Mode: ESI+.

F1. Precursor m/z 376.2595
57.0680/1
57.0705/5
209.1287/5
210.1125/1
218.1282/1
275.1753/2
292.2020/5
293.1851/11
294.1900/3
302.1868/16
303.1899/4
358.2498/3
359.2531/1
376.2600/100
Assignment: Likely CC(C)(C)C(=O)Nc1cc(NC(=O)C(C)(C)C)cc(NC(=O)C(C)(C)C)c1 (C21H33N3O3, [M+H]+). (p = 0.75). RT = 293 s.
Ranked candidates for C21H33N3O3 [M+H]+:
- CC(C)(C)C(=O)Nc1cc(NC(=O)C(C)(C)C)cc(NC(=O)C(C)(C)C)c1 (0.75)
- something else (0.25)
Peaks:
- m/z 376.2600 precursor
- m/z 358.2498 C21H32N3O2+ (loss of H2O)
- m/z 302.1868 C17H24N3O2+ (loss of C4H10O)
- m/z 292.2020 C16H26N3O2+ (piece *Nc1cc(NC(=O)C(C)(C)C)cc(NC(=O)C(C)(C)C)c1)
- m/z 275.1753 C16H23N2O2+ (piece *c1cc(NC(=O)C(C)(C)C)cc(NC(=O)C(C)(C)C)c1)
- m/z 218.1282 C12H16N3O+
- m/z 210.1125 C11H16NO3+
- m/z 209.1287 C11H17N2O2+
- m/z 57.0705 C4H9+ (piece *C(C)(C)C)

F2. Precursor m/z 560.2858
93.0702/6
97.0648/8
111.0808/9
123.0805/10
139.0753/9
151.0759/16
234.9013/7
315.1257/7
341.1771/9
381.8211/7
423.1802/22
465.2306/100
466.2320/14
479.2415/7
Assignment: Fragments with one fitting formula: 151.0759 C9H11O2+, 111.0808 C7H11O+, 97.0648 C6H9O+, 93.0702 C7H9+. RT = 296 s

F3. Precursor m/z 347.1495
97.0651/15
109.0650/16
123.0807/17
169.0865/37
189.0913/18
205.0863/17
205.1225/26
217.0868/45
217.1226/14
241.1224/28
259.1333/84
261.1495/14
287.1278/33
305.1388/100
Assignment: Tentatively C=C(C)C1(O)OC2CC3(C)OC(=CC3=O)C(C)=CC3OC(=O)C1(C)C32 or a related isomer (C19H22O6, [M+H]+). (p = 0.53). RT = 297 s.
Ranked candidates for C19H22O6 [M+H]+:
- C=C(C)C1(O)OC2CC3(C)OC(=CC3=O)C(C)=CC3OC(=O)C1(C)C32 (0.10)
- something else (0.90)
Peaks:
- m/z 305.1388 C17H21O5+ (loss of C2H2O)
- m/z 287.1278 C17H19O4+ (loss of C2H4O2)
- m/z 261.1495 C16H21O3+ (loss of C3H2O3)
- m/z 259.1333 C16H19O3+ (loss of C3H4O3)
- m/z 241.1224 C16H17O2+
- m/z 217.1226 C14H17O2+
- m/z 217.0868 C13H13O3+
- m/z 205.1225 C13H17O2+
- m/z 205.0863 C12H13O3+
- m/z 189.0913 C12H13O2+
- m/z 169.0865 C9H13O3+
- m/z 109.0650 C7H9O+
- m/z 97.0651 C6H9O+

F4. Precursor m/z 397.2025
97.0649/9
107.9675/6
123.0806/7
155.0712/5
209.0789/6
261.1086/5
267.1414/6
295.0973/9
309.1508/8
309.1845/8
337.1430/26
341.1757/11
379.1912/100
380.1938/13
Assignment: Ion C24H29O5+, likely [M+H]+ of C24H28O5; structure open. (p = 0.75). RT = 297 s.
Peaks:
- m/z 379.1912 C24H27O4+ (loss of H2O)
- m/z 341.1757 C21H25O4+ (loss of C3H4O)
- m/z 337.1430 C21H21O4+ (loss of C3H8O)
- m/z 309.1845 C21H25O2+ (loss of C3H4O3)
- m/z 295.0973 C18H15O4+
- m/z 155.0712 C8H11O3+
- m/z 97.0649 C6H9O+

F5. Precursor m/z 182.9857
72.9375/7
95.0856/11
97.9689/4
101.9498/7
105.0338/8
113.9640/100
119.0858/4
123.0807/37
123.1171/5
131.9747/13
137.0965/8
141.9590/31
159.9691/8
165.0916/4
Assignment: Probably not a sample metabolite as such: iron adduct ion, FeC5H7N2O2+. (p = 0.75). RT = 297 s

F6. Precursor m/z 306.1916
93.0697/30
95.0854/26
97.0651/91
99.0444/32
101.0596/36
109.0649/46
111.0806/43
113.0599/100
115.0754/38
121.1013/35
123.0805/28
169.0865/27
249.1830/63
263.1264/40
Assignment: Ion C14H28NO6+, likely [M+NH4]+ of C14H24O6; structure open. This scan alone may not settle the call. (p = 0.72). RT = 301 s.
Peaks:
- m/z 121.1013 C9H13+
- m/z 115.0754 C6H11O2+
- m/z 113.0599 C6H9O2+
- m/z 111.0806 C7H11O+
- m/z 109.0649 C7H9O+
- m/z 101.0596 C5H9O2+
- m/z 99.0444 C5H7O2+
- m/z 97.0651 C6H9O+
- m/z 95.0854 C7H11+
- m/z 93.0697 C7H9+

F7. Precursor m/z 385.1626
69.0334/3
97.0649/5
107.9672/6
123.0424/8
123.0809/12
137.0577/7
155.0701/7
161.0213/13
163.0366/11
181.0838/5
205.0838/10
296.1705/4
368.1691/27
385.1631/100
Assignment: The ion is C20H26NaO6+. This scan alone may not settle the call. (p = 0.91). RT = 301 s.
Peaks:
- m/z 385.1631 precursor
- m/z 205.0838 C10H14NaO3+
- m/z 181.0838 C8H14NaO3+
- m/z 163.0366 C7H8NaO3+
- m/z 161.0213 C7H6NaO3+
- m/z 155.0701 C8H11O3+
- m/z 137.0577 C6H10NaO2+
- m/z 123.0424 C5H8NaO2+
- m/z 97.0649 C6H9O+
- m/z 69.0334 C4H5O+

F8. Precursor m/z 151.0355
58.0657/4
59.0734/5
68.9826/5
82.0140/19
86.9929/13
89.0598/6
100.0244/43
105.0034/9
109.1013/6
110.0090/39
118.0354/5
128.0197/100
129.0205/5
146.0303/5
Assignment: Probably not a sample metabolite as such: magnesium adduct ion, MgC5H7N2O2+. (p = 0.79). RT = 302 s

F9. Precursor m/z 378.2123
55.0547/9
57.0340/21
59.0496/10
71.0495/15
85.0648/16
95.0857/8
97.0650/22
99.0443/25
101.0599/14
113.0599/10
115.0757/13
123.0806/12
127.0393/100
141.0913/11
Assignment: Ion C17H32NO8+, likely [M+NH4]+ of C17H28O8; structure open. (p = 0.88). RT = 303 s.
Peaks:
- m/z 141.0913 C8H13O2+
- m/z 127.0393 C6H7O3+
- m/z 115.0757 C6H11O2+
- m/z 113.0599 C6H9O2+
- m/z 101.0599 C5H9O2+
- m/z 99.0443 C5H7O2+
- m/z 97.0650 C6H9O+
- m/z 95.0857 C7H11+
- m/z 85.0648 C5H9O+
- m/z 71.0495 C4H7O+
- m/z 59.0496 C3H7O+
- m/z 57.0340 C3H5O+
- m/z 55.0547 C4H7+

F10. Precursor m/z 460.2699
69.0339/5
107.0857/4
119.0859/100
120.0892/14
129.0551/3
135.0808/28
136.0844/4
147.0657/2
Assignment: Fragments with one fitting formula: 135.0808 C9H11O+, 119.0859 C9H11+. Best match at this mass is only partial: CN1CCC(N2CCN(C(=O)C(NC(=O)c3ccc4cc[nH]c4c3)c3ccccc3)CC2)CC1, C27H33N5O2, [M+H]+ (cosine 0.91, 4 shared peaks). RT = 305 s

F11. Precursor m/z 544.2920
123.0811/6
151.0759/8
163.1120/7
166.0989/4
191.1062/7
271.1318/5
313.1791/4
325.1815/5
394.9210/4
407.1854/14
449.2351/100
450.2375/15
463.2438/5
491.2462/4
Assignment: The ion is C30H42NO8+. This scan alone may not settle the call. RT = 313 s

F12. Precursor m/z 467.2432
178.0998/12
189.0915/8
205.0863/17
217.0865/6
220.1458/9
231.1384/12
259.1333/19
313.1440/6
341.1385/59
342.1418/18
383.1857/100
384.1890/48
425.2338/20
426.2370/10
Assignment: Ion C28H35O6+, likely [M+H]+ of C28H34O6; structure open. (p = 0.87). RT = 314 s.
Peaks:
- m/z 425.2338 C26H33O5+ (loss of C2H2O)
- m/z 383.1857 C23H27O5+ (loss of C5H8O)
- m/z 341.1385 C20H21O5+
- m/z 313.1440 C19H21O4+
- m/z 259.1333 C16H19O3+
- m/z 231.1384 C15H19O2+
- m/z 217.0865 C13H13O3+
- m/z 205.0863 C12H13O3+
- m/z 189.0915 C12H13O2+
- m/z 178.0998 C11H14O2+•

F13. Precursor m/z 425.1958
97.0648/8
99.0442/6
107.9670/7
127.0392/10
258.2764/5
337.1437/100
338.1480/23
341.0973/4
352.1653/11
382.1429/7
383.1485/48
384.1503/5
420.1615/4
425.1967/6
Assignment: Best ion formula, uncertain: C25H29O6+. (p = 0.62). RT = 316 s.
Peaks:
- m/z 425.1967 precursor
- m/z 383.1485 C22H23O6+ (loss of C3H6)
- m/z 337.1437 C21H21O4+ (loss of C4H8O2)
- m/z 127.0392 C6H7O3+
- m/z 99.0442 C5H7O2+
- m/z 97.0648 C6H9O+

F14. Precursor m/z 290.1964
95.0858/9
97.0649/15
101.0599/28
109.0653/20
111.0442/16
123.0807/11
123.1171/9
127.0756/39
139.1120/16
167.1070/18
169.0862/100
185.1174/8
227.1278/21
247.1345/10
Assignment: Ion C14H28NO5+, likely [M+NH4]+ of C14H24O5; structure open. (p = 0.90). RT = 316 s.
Peaks:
- m/z 227.1278 C12H19O4+ (loss of C2H9NO)
- m/z 185.1174 C10H17O3+
- m/z 139.1120 C9H15O+
- m/z 127.0756 C7H11O2+
- m/z 123.1171 C9H15+
- m/z 111.0442 C6H7O2+
- m/z 109.0653 C7H9O+
- m/z 101.0599 C5H9O2+
- m/z 97.0649 C6H9O+
- m/z 95.0858 C7H11+

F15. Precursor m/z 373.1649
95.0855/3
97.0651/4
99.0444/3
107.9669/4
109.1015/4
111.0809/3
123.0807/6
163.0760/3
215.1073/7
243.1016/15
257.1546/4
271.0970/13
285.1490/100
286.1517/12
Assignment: Best ion formula, uncertain: C21H25O6+. (p = 0.81). RT = 316 s.
Peaks:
- m/z 285.1490 C18H21O3+ (loss of C3H4O3)
- m/z 271.0970 C16H15O4+
- m/z 243.1016 C15H15O3+
- m/z 215.1073 C14H15O2+
- m/z 109.1015 C8H13+

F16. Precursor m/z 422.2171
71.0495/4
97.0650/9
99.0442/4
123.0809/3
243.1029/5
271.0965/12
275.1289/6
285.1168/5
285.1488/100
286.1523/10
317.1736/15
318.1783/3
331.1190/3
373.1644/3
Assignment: Best ion formula, uncertain: C22H32NO7+. (p = 0.54). RT = 317 s.
Peaks:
- m/z 285.1488 C18H21O3+
- m/z 275.1289 C16H19O4+
- m/z 243.1029 C15H15O3+
- m/z 99.0442 C5H7O2+
- m/z 97.0650 C6H9O+
- m/z 71.0495 C4H7O+

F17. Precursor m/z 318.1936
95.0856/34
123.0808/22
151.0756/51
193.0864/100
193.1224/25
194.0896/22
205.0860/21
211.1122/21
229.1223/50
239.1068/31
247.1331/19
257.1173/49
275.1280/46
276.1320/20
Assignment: Fragments with one fitting formula: 95.0856 C7H11+. RT = 319 s

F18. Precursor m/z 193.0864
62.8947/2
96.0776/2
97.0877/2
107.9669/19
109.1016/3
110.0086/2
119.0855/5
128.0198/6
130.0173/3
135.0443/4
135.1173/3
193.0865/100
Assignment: Neutral losses: C2H2O3 to 119.0855. Fragments with one fitting formula: 119.0855 C9H11+. RT = 321 s

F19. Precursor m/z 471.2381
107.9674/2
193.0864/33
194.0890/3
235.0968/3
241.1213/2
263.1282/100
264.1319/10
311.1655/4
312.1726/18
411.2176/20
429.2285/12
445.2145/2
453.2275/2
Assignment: Best ion formula, uncertain: C27H35O7+. (p = 0.54). RT = 322 s.
Peaks:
- m/z 429.2285 C25H33O6+ (loss of C2H2O)
- m/z 411.2176 C25H31O5+ (loss of C2H4O2)
- m/z 312.1726 C20H24O3+•
- m/z 311.1655 C20H23O3+
- m/z 263.1282 C15H19O4+
- m/z 193.0864 C11H13O3+

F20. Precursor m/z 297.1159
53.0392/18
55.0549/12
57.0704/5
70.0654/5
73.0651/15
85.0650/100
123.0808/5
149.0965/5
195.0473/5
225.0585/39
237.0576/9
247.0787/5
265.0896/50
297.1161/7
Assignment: Best ion formula, uncertain: C15H21O4S+. (p = 0.55). RT = 323 s.
Peaks:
- m/z 297.1161 precursor
- m/z 265.0896 C14H17O3S+ (loss of CH4O)
- m/z 247.0787 C14H15O2S+ (loss of CH6O2)
- m/z 237.0576 C12H13O3S+ (loss of C3H8O)
- m/z 225.0585 C11H13O3S+ (loss of C4H8O)
- m/z 195.0473 C10H11O2S+
- m/z 149.0965 C10H13O+
- m/z 85.0650 C5H9O+
- m/z 73.0651 C4H9O+
- m/z 57.0704 C4H9+
- m/z 55.0549 C4H7+
- m/z 53.0392 C4H5+

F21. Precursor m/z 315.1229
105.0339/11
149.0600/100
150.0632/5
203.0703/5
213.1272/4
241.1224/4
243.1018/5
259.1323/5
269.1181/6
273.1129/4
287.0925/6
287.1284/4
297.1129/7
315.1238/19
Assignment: Ion C18H19O5+, likely [M+H]+ of C18H18O5; structure open. This scan alone may not settle the call. (p = 0.80). RT = 325 s.
Ranked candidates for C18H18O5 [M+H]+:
- Diethylene glycol dibenzoate, O=C(OCCOCCOC(=O)c1ccccc1)c1ccccc1 (0.40)
- something else (0.60)
Peaks:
- m/z 315.1238 precursor
- m/z 297.1129 C18H17O4+ (loss of H2O)
- m/z 287.1284 C17H19O4+ (loss of CO)
- m/z 287.0925 C16H15O5+ (loss of C2H4)
- m/z 269.1181 C17H17O3+ (loss of CH2O2)
- m/z 243.1018 C15H15O3+ (loss of C3H4O2)
- m/z 241.1224 C16H17O2+ (loss of C2H2O3)
- m/z 203.0703 C12H11O3+
- m/z 149.0600 C9H9O2+
- m/z 105.0339 C7H5O+

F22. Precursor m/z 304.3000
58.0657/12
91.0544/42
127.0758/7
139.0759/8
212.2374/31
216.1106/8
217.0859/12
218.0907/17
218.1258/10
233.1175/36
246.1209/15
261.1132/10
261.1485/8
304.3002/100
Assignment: Tentatively Benzododecinium, CCCCCCCCCCCC[N+](C)(C)Cc1ccccc1 or a related isomer (C21H38N, [M]+). RT = 325 s

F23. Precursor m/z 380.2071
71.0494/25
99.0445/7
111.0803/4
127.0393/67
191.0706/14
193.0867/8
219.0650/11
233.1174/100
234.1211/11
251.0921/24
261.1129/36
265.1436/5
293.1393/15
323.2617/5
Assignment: Ion C20H30NO6+, likely [M+NH4]+ of C20H26O6; structure open. (p = 0.78). RT = 327 s.
Peaks:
- m/z 293.1393 C16H21O5+ (loss of C4H9NO)
- m/z 265.1436 C15H21O4+
- m/z 261.1129 C15H17O4+
- m/z 251.0921 C13H15O5+
- m/z 233.1174 C14H17O3+
- m/z 219.0650 C12H11O4+
- m/z 193.0867 C11H13O3+
- m/z 191.0706 C11H11O3+
- m/z 127.0393 C6H7O3+
- m/z 111.0803 C7H11O+
- m/z 99.0445 C5H7O2+
- m/z 71.0494 C4H7O+

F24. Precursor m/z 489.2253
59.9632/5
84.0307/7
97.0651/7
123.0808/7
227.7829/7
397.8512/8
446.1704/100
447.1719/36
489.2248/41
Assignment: Ion C28H34NaO6+, likely [M+Na]+ of C28H34O6; structure open. This ion alone may not settle the call. (p = 0.71). RT = 331 s.
Peaks:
- m/z 489.2248 precursor
- m/z 446.1704 C25H27NaO6+•
- m/z 97.0651 C6H9O+

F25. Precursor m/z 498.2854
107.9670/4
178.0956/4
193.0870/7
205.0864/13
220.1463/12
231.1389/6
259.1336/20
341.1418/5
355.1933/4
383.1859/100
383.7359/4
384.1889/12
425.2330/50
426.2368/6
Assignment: Best ion formula, uncertain: C29H40NO6+. (p = 0.62). RT = 331 s.
Peaks:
- m/z 425.2330 C26H33O5+ (loss of C3H7NO)
- m/z 383.1859 C23H27O5+
- m/z 259.1336 C16H19O3+
- m/z 231.1389 C15H19O2+
- m/z 220.1463 C14H20O2+•
- m/z 205.0864 C12H13O3+
- m/z 193.0870 C11H13O3+

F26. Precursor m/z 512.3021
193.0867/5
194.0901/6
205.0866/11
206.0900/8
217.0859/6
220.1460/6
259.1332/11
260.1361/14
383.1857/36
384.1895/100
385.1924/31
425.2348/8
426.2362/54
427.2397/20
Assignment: Best ion formula, uncertain: C30H42NO6+. This ion alone may not settle the call. RT = 331 s

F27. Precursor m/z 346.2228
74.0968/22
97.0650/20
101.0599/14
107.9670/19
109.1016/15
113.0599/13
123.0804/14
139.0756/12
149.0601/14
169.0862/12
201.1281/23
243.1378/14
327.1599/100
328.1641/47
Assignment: Best ion formula, uncertain: C17H32NO6+. This ion alone may not settle the call. (p = 0.72). RT = 331 s.
Peaks:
- m/z 243.1378 C16H19O2+
- m/z 201.1281 C14H17O+
- m/z 169.0862 C9H13O3+
- m/z 149.0601 C9H9O2+
- m/z 139.0756 C8H11O2+
- m/z 113.0599 C6H9O2+
- m/z 109.1016 C8H13+
- m/z 101.0599 C5H9O2+
- m/z 97.0650 C6H9O+
- m/z 74.0968 C4H12N+

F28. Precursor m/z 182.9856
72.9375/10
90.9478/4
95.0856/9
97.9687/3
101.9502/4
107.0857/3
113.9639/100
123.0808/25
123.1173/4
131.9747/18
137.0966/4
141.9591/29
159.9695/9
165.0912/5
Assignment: Reads as inorganic or metal-containing ion. (p = 0.80). RT = 334 s

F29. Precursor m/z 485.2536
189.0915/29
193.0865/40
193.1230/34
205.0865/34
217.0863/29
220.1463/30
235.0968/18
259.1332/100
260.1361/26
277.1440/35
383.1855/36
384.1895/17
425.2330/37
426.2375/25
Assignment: Ion C28H37O7+, likely [M+H]+ of C28H36O7; structure open. (p = 0.89). RT = 334 s.
Ranked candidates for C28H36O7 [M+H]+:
- CCCc1c(OCCCOc2ccc(C(C)=O)c(OC)c2CCC)ccc2c1OC(C(=O)O)CC2 (0.39)
- something else (0.61)
Peaks:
- m/z 425.2330 C26H33O5+ (loss of C2H4O2)
- m/z 383.1855 C23H27O5+
- m/z 277.1440 C16H21O4+
- m/z 259.1332 C16H19O3+
- m/z 235.0968 C13H15O4+
- m/z 220.1463 C14H20O2+•
- m/z 217.0863 C13H13O3+
- m/z 205.0865 C12H13O3+
- m/z 193.1230 C12H17O2+
- m/z 193.0865 C11H13O3+
- m/z 189.0915 C12H13O2+

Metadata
Sample origin: Homo sapiens
Instrument: Q Exactive
Material: tooth crown (enamel and dentin)
Treatment: peroxymonosulfate bleaching
Method: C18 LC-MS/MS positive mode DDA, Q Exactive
Data set: phase 3 300 human teeth samples
Keywords: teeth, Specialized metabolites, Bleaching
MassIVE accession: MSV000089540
